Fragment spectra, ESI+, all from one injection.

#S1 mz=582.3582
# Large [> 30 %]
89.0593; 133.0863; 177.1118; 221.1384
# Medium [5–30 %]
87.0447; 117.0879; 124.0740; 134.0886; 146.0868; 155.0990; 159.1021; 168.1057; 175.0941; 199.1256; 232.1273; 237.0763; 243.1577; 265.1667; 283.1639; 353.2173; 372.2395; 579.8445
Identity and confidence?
By mass alone: 159.1021 C8H15O3+, 133.0863 C6H13O3+, 89.0593 C4H9O2+. Possible markers: 133.0863 (polyethylene glycol unit), 89.0593 (polyethylene glycol unit). No confident formula. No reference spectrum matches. Eluted at 225 s.

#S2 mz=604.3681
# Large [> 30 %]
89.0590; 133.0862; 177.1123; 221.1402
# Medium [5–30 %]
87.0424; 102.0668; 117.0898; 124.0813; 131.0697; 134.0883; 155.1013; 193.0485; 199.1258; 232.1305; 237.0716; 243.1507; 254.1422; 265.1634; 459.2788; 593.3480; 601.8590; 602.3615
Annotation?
Ion formula probably C30H54NO11+. This scan alone may not settle the call. (p = 0.89). Eluted at 225 s.
Peaks: 459.2788 C20H43O11+ | 265.1634 C12H25O6+ | 221.1402 C13H19NO2+• | 193.0485 C10H9O4+ | 177.1123 C8H17O4+ | 133.0862 C6H13O3+ | 131.0697 C6H11O3+ | 89.0590 C4H9O2+

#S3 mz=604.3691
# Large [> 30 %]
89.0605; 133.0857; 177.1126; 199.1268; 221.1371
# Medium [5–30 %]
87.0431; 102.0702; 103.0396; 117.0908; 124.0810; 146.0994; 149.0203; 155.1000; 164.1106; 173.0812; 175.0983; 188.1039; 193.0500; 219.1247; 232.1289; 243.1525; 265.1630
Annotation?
The ion is C30H54NO11+. This scan alone may not settle the call. (p = 0.94). Eluted at 226 s.
Peaks: 219.1247 C13H17NO2+• | 193.0500 C10H9O4+ | 177.1126 C8H17O4+ | 175.0983 C11H13NO+• | 173.0812 C8H13O4+ | 133.0857 C6H13O3+ | 117.0908 C6H13O2+ | 103.0396 C4H7O3+ | 89.0605 C4H9O2+ | 87.0431 C4H7O2+

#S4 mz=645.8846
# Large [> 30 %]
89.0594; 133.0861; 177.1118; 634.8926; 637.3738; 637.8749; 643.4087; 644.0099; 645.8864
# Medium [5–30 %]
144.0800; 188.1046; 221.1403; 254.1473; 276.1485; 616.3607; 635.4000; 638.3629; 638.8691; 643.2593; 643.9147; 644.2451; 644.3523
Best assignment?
By mass alone: 144.0800 C10H10N+, 133.0861 C6H13O3+, 89.0594 C4H9O2+. Possible markers: 133.0861 (polyethylene glycol unit), 89.0594 (polyethylene glycol unit). No confident formula. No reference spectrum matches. Eluted at 227 s.

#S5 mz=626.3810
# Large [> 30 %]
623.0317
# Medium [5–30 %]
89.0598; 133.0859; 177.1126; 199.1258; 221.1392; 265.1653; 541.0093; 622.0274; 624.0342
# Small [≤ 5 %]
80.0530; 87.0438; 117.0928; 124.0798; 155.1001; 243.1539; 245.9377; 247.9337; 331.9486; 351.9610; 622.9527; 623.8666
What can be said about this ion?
By mass alone: 133.0859 C6H13O3+, 89.0598 C4H9O2+. Possible markers: 133.0859 (polyethylene glycol unit), 89.0598 (polyethylene glycol unit). No confident formula. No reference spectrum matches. Eluted at 227 s.

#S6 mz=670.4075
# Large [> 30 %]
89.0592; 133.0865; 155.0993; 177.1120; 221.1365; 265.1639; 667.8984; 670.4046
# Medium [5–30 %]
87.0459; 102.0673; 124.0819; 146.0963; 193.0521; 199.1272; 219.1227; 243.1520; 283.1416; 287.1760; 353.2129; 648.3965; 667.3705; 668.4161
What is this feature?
By mass alone: 146.0963 C10H12N+, 89.0592 C4H9O2+. Possible markers: 89.0592 (polyethylene glycol unit). No confident formula. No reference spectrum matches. Eluted at 231 s.

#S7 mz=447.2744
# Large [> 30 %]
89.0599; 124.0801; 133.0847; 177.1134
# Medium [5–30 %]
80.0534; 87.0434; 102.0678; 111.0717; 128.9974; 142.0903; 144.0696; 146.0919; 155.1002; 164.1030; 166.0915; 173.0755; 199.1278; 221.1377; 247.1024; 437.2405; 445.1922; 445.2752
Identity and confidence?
Ion formula probably C26H39O6+. This ion alone may not settle the call. Eluted at 231 s.

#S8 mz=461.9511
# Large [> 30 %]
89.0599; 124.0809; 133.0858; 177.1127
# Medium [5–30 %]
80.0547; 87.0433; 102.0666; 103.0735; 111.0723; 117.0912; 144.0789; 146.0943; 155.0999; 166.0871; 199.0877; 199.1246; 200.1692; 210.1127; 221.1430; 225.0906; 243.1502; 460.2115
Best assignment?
By mass alone: 133.0858 C6H13O3+, 117.0912 C6H13O2+, 89.0599 C4H9O2+. Possible markers: 133.0858 (polyethylene glycol unit), 89.0599 (polyethylene glycol unit). No confident formula. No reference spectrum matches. Eluted at 233 s.

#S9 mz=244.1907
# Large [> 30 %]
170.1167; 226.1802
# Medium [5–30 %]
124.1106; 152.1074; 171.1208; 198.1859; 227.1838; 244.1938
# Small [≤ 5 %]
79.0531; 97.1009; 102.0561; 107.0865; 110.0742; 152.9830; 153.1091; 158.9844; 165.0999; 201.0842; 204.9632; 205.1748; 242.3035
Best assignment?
[M+H]+ of C13H25NO3; a weak lead is N-Undecanoylglycine, CCCCCCCCCCC(=O)NCC(=O)O or something close to it. This scan alone may not settle the call. (p = 0.54). Eluted at 234 s.
Peaks: 226.1802 C13H24NO2+ | 198.1859 C12H24NO+ | 170.1167 C9H16NO2+
Candidates for C13H25NO3 [M+H]+, with the chance of each: N-Undecanoylglycine, CCCCCCCCCCC(=O)NCC(=O)O, p=0.48 | not listed, p=0.52

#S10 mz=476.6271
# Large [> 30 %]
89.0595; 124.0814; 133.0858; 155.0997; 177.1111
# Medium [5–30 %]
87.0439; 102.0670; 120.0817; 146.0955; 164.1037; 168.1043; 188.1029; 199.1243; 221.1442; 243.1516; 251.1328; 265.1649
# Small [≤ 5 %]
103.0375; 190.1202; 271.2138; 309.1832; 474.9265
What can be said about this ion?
By mass alone: 133.0858 C6H13O3+, 89.0595 C4H9O2+, 87.0439 C4H7O2+. Possible markers: 133.0858 (polyethylene glycol unit), 89.0595 (polyethylene glycol unit). No confident formula. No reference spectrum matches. Eluted at 234 s.

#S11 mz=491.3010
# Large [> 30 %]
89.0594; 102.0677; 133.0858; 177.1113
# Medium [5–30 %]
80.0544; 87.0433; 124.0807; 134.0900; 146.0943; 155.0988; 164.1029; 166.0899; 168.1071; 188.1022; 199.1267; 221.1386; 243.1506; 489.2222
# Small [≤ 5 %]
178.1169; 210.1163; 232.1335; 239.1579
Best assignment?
Ion formula probably C28H43O7+. This ion alone may not settle the call. (p = 0.54). Eluted at 235 s.
Peaks: 87.0433 C4H7O2+

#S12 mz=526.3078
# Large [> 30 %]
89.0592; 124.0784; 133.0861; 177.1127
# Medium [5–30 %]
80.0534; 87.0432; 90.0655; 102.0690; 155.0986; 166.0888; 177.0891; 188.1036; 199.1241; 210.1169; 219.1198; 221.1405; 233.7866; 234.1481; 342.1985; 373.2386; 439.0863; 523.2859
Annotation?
By mass alone: 133.0861 C6H13O3+, 89.0592 C4H9O2+. Possible markers: 133.0861 (polyethylene glycol unit), 89.0592 (polyethylene glycol unit). No confident formula. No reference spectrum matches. Eluted at 237 s.

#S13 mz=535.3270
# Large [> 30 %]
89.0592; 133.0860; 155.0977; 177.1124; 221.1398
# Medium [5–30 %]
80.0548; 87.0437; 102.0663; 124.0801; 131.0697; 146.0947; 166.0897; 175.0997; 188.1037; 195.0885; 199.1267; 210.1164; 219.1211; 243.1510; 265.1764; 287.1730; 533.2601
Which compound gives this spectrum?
Ion formula probably C30H47O8+. This scan alone may not settle the call. (p = 0.76). Eluted at 240 s.
Peaks: 131.0697 C6H11O3+ | 87.0437 C4H7O2+

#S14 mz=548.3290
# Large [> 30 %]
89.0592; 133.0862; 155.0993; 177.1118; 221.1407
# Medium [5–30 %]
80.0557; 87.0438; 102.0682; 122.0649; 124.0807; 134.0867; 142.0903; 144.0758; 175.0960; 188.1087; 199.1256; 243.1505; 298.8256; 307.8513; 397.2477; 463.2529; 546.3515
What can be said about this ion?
By mass alone: 133.0862 C6H13O3+, 89.0592 C4H9O2+, 87.0438 C4H7O2+. Possible markers: 133.0862 (polyethylene glycol unit), 89.0592 (polyethylene glycol unit). No confident formula. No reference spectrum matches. Eluted at 240 s.

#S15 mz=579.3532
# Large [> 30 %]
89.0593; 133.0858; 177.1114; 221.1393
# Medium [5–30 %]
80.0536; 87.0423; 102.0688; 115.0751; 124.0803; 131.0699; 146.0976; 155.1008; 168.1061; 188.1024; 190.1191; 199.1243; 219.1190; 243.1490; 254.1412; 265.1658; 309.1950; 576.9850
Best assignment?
Ion formula probably C32H51O9+. This scan alone may not settle the call. (p = 0.87). Eluted at 243 s.
Peaks: 131.0699 C6H11O3+ | 115.0751 C6H11O2+

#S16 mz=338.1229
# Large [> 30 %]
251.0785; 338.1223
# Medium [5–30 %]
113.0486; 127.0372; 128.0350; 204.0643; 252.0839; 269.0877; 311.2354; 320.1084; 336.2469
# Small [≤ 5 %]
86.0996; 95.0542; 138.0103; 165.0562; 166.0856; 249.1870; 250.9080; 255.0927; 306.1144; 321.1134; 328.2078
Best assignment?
Ion formula probably C15H15F3N5O+. (p = 0.56). Eluted at 249 s.
Peaks: 338.1223 precursor | 269.0877 C11H10F3N5+• | 251.0785 C13H10F3N2+ | 165.0562 C7H6FN4+ | 127.0372 C4H6F3O+
Candidates for C15H14F3N5O [M+H]+, with the chance of each: NC(N)=NC(=O)c1cnn(-c2ccccc2C(F)(F)F)c1C1CC1, p=0.22 | not listed, p=0.78

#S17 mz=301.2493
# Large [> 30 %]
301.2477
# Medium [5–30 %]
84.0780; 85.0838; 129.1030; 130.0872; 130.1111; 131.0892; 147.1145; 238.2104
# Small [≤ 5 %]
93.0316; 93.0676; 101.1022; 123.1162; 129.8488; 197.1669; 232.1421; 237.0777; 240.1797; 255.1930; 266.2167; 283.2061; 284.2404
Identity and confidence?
Ion formula probably C16H33N2O3+. Eluted at 249 s.

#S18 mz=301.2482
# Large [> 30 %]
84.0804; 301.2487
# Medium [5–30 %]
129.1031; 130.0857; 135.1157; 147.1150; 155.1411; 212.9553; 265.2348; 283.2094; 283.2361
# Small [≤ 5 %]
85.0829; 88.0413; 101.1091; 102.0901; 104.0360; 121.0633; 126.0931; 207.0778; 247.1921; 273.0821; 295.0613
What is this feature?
[M+H]+ of C16H32N2O3; a weak lead is Lys-C10:0, CCCCCCCCCC(=O)NC(CCCCN)C(=O)O or something close to it. Eluted at 250 s.

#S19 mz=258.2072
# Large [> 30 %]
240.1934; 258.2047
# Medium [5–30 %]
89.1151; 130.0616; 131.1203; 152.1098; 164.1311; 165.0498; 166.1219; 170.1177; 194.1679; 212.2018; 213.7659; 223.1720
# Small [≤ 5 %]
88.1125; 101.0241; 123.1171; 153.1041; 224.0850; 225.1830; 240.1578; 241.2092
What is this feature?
Ion formula probably C14H28NO3+. Eluted at 255 s.

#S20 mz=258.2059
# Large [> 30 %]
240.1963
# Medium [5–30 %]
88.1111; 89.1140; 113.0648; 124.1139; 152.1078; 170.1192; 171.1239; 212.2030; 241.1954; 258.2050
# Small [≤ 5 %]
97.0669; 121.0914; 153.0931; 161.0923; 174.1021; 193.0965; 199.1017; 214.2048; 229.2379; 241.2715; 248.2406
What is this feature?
Ranked ion formulas (unconfirmed): C14H28NO3+ (score 0.54, explains 16%). The first would be C14H27NO3 as [M+H]+. Assuming C14H28NO3+: peaks explained: 240.1963 C14H26NO2+, 88.1111 C5H14N+. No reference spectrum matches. Eluted at 256 s.

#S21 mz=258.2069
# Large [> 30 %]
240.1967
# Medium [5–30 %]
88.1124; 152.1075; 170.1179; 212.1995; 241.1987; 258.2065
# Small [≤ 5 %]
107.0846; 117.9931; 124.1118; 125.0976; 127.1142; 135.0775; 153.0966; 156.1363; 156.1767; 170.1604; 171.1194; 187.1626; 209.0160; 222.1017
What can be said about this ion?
Ion formula probably C14H28NO3+. This ion alone may not settle the call. Eluted at 256 s.

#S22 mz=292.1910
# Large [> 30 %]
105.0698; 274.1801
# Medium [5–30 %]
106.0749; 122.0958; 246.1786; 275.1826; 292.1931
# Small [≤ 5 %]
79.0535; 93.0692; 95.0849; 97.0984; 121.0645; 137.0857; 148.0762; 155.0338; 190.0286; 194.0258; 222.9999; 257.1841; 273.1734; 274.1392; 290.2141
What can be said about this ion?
C17H26NO3+; most likely C17H25NO3 as [M+H]+. No structure assigned. (p = 0.86). Eluted at 259 s.
Peaks: 292.1931 precursor | 274.1801 C17H24NO2+ | 122.0958 C8H12N+ | 105.0698 C8H9+ | 79.0535 C6H7+
Candidates for C17H25NO3 [M+H]+, with the chance of each: 9-oxo-9-(2-phenylethylamino)nonanoic acid, O=C(O)CCCCCCCC(=O)NCCc1ccccc1 (in silico), p=0.21 | 9-hydroxy-8-oxo-N-(2-phenylethyl)nonanamide, O=C(CO)CCCCCCC(=O)NCCc1ccccc1, p=0.05 | not listed, p=0.74

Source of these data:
Source: Homo sapiens
Instrument: maXis impact HD
Material: stool (fecal swab)
Extract: 90% ethanol-water
Method: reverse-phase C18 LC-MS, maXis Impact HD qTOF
Study: American Gut Phase 1 - Metabolomics
MassIVE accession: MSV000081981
